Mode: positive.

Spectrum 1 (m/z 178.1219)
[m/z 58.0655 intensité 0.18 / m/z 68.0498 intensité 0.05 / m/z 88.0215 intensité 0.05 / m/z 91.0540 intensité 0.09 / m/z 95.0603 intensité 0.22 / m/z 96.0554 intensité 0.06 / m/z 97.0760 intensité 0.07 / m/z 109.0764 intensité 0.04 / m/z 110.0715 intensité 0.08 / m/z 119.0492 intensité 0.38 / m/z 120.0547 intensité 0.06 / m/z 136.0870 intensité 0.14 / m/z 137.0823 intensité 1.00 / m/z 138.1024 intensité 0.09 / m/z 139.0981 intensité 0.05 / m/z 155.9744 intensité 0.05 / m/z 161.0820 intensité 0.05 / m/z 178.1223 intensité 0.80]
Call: Ion formula C11H16NO+; adduct and structure open. This scan alone may not settle the call. Observed at 332 s.

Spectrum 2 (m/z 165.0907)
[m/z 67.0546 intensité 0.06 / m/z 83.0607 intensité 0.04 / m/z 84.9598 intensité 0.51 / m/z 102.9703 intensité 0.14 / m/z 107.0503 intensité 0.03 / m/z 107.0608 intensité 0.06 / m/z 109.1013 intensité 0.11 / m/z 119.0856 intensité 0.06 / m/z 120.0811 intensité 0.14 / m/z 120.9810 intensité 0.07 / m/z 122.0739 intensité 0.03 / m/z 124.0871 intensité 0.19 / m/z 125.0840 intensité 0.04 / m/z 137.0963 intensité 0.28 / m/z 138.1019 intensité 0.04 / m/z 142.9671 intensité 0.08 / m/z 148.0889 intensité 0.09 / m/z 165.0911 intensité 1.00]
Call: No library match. Formula: undetermined. Neutral losses: CO to 137.0963, CH2O2 to 119.0856. By mass alone: 120.0811 C8H10N+, 119.0856 C9H11+, 109.1013 C8H13+, 67.0546 C5H7+. Observed at 243 s.

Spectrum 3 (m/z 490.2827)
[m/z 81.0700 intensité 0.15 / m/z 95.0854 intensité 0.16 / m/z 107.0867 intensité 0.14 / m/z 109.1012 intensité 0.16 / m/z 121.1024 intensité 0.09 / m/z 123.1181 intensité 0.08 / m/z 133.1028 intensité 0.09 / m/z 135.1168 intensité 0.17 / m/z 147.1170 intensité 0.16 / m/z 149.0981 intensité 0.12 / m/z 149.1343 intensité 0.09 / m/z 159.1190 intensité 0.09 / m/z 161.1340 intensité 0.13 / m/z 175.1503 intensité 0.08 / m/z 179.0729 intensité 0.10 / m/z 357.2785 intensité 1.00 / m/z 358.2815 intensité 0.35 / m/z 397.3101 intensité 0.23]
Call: Tentative composition C24H44NO7S+. This scan alone may not settle the call. Observed at 271 s.

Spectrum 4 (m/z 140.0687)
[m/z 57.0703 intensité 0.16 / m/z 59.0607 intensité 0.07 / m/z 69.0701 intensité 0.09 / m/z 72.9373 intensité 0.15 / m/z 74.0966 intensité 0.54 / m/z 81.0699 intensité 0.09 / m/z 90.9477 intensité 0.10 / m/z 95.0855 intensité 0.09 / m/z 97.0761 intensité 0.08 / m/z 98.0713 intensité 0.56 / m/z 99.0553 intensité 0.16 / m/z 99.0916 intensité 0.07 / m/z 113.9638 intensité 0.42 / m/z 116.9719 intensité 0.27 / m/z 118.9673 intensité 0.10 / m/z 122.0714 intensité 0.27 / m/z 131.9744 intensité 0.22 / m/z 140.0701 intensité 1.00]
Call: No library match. Formula: undetermined. By mass alone: 99.0553 C4H7N2O+, 81.0699 C6H9+, 69.0701 C5H9+, 59.0607 C2H7N2+, 57.0703 C4H9+. Observed at 327 s.

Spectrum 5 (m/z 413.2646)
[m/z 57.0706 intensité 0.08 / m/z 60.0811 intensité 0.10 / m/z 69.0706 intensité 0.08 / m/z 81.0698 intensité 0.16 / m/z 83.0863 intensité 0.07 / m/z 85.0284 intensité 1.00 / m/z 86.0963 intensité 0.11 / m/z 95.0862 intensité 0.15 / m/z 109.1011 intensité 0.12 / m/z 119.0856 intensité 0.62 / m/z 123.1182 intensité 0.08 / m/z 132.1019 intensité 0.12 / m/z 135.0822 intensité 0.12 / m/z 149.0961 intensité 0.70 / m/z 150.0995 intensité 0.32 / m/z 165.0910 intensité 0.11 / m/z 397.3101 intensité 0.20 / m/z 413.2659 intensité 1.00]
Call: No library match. Formula candidates: C21H37N2O6+, score 0.31. By mass alone: 119.0856 C9H11+, 109.1011 C8H13+, 95.0862 C7H11+, 86.0963 C5H12N+, 85.0284 C4H5O2+, 83.0863 C6H11+, 81.0698 C6H9+, 69.0706 C5H9+, 60.0811 C3H10N+, 57.0706 C4H9+. Observed at 320 s.

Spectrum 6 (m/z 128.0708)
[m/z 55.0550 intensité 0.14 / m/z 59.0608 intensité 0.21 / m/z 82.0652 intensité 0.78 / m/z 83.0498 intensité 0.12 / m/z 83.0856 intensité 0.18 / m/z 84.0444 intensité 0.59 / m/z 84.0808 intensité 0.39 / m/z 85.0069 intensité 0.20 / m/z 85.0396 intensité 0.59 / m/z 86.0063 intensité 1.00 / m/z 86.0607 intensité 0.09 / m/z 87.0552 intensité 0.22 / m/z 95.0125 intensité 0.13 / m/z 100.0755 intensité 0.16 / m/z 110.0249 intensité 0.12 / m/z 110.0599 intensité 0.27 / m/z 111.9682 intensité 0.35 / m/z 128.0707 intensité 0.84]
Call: Ion formula C6H10NO2+; adduct and structure open. Observed at 292 s.

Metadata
Source: Mus musculus
MS platform: Q-Exactive
Study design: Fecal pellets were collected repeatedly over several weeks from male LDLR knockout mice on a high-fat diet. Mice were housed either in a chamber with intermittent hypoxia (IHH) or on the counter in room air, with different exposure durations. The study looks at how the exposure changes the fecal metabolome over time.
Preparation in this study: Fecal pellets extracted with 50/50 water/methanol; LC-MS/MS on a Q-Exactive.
Genotype: LDLR knockout
Medium: high-fat diet
Time: collection 9
Extract: 50/50 water/methanol
Setting: On counter
Cage: 3
Material: feces
Dose: 8 weeks
Treatment: room air control
Latitude and longitude as deposited: 32.84 N, 117.26 W
Study: Mouse Fecal Metabolites
Accession: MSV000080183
